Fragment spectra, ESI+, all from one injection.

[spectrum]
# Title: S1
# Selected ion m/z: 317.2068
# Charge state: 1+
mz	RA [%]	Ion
317.2059	21.2	C15H29N2O5+ precursor
231.0615	7.2
208.0459	8.0
204.9333	7.9
203.1028	21.8	C8H15N2O4+
180.0507	7.2
142.0866	12.6	C7H12NO2+
137.9888	6.0
130.0864	52.9	C6H12NO2+
128.0706	62.3	C6H10NO2+
98.0967	6.0	C6H12N+
84.0808	100.0	C5H10N+
70.0655	5.7	C4H8N+
Assignment: Ion C15H29N2O5+, likely [M+H]+ of C15H28N2O5; structure open. Elutes at 1.2 min.

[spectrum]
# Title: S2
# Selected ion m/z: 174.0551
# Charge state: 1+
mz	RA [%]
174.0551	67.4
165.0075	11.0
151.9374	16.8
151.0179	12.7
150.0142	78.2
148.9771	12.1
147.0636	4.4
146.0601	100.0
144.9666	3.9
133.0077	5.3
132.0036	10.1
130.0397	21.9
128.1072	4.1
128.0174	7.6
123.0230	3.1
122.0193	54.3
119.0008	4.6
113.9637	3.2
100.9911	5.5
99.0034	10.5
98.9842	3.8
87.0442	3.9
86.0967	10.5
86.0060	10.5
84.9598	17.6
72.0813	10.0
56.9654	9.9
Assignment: Ion C10H8NO2+, likely [M+H]+ of C10H7NO2; structure open. Some main peaks are unassigned, so the spectrum may be mixed. Elutes at 1.2 min.

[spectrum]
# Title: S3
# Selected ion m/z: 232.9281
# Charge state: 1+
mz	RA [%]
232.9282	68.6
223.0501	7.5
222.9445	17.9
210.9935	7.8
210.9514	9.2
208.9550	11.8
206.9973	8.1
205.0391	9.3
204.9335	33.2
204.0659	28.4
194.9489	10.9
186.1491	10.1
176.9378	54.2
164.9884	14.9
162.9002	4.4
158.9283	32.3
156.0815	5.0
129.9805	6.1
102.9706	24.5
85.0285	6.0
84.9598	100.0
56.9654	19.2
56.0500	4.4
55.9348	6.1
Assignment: Likely inorganic or metal-containing ion. Elutes at 1.3 min.

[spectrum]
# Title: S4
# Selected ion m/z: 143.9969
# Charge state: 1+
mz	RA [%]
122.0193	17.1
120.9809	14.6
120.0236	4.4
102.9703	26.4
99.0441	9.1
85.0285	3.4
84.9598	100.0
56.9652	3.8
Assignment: Likely inorganic or metal-containing ion. Elutes at 1.2 min.

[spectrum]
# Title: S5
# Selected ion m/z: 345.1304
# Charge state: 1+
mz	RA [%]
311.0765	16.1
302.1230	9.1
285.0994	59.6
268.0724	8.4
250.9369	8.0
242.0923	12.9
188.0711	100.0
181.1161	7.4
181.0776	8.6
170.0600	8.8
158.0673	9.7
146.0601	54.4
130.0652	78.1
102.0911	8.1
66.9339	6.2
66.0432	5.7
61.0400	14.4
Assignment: Small ions: 130.0652 C9H8N+, 102.0911 C5H12NO+. Commonly read as 130.0652 (indole methylene), though other structures fit. No confident formula. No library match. Elutes at 1.2 min.

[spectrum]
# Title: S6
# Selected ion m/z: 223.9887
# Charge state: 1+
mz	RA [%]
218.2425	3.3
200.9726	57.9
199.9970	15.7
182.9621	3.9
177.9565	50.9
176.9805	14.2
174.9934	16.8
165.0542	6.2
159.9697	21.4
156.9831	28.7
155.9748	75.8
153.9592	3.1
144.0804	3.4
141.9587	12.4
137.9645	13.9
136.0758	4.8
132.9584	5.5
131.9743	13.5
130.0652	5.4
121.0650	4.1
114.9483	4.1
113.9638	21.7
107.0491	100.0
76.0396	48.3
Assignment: Likely inorganic or metal-containing ion. Elutes at 1.2 min.

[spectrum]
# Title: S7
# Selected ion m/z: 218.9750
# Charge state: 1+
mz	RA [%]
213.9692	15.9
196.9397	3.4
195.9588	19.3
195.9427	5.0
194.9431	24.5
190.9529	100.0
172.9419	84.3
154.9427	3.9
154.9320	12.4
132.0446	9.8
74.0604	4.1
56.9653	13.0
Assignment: Likely inorganic or metal-containing ion. Elutes at 1.2 min.

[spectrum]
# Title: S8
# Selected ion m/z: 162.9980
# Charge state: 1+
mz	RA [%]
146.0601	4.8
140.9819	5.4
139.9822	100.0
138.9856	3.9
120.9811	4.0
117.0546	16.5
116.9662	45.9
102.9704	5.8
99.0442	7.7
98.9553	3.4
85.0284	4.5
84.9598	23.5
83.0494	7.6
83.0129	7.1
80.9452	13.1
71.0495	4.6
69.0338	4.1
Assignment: Likely inorganic or metal-containing ion. This scan alone may not settle the call. Elutes at 1.2 min.

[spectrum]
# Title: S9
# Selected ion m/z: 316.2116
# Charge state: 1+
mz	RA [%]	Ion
316.2117	100.0	C16H30NO5+ precursor
272.9949	2.6
236.0227	4.6
232.9285	3.3
216.1232	81.8	C10H18NO4+
203.1029	2.5
176.0918	20.5	C7H14NO4+
159.0649	21.5	C7H11O4+
150.0636	3.9
149.0598	21.3	C9H9O2+
128.0706	2.6
123.1170	7.8	C9H15+
115.0387	3.9	C5H7O3+
102.0912	4.3	C5H12NO+
99.0441	4.6	C5H7O2+
85.0649	3.8	C5H9O+
84.9598	2.6
84.0809	5.2	C5H10N+
Assignment: Tentatively COC(=O)CCC(=O)OCCN1C(C)(C)CC(O)CC1(C)C (C16H29NO5, [M+H]+). Elutes at 1.3 min.
Possible structures for C16H29NO5 [M+H]+ (probability): COC(=O)CCC(=O)OCCN1C(C)(C)CC(O)CC1(C)C 0.62; C=C(CC(=O)OC)OOCCN1C(C)(C)CC(O)CC1(C)C 0.06; COC(=O)CCC(=O)OCCN1C(C)(C)CCC(O)C1(C)C 0.03; other 0.29

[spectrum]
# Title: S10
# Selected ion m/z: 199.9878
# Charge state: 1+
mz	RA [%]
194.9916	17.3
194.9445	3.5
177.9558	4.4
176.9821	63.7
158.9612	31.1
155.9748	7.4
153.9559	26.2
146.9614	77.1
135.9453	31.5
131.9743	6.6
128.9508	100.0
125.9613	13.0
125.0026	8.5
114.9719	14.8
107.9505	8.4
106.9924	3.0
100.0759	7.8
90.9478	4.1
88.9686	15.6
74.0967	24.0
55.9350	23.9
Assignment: Likely inorganic or metal-containing ion. Elutes at 1.1 min.

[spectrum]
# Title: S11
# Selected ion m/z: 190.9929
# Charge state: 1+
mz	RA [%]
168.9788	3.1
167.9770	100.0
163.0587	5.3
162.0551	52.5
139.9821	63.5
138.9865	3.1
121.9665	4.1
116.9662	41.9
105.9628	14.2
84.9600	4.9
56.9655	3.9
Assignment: Likely inorganic or metal-containing ion. Elutes at 1.2 min.

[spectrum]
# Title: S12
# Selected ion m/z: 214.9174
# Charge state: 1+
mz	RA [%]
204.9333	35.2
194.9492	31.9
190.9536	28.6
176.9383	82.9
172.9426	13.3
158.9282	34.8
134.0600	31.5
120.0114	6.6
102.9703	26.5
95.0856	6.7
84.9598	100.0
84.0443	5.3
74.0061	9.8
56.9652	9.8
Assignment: Likely inorganic or metal-containing ion. Elutes at 1.2 min.

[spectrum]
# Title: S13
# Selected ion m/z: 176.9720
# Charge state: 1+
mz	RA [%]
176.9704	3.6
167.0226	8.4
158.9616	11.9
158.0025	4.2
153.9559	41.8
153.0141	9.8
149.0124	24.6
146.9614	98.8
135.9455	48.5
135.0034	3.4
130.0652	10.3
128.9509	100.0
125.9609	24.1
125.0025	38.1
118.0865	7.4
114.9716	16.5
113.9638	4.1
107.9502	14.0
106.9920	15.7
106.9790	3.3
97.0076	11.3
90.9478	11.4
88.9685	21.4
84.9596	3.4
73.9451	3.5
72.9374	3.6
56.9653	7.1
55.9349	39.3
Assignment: Likely inorganic or metal-containing ion. Elutes at 1.1 min.

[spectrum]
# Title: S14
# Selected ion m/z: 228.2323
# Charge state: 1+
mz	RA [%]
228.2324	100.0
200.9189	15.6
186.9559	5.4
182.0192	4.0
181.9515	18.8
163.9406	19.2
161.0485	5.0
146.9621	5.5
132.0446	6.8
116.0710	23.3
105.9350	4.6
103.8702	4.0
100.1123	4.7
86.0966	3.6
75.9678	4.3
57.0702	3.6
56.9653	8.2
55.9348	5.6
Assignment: Best ion formula, uncertain: C14H30NO+. Elutes at 1.2 min.

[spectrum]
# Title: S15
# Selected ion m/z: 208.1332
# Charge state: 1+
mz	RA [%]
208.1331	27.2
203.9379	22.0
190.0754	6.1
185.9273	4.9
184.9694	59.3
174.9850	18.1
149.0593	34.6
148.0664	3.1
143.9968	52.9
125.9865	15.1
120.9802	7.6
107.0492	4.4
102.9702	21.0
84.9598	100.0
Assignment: Best ion formula, uncertain: C12H18NO2+. Some main peaks are unassigned, so the spectrum may be mixed. Elutes at 1.2 min.
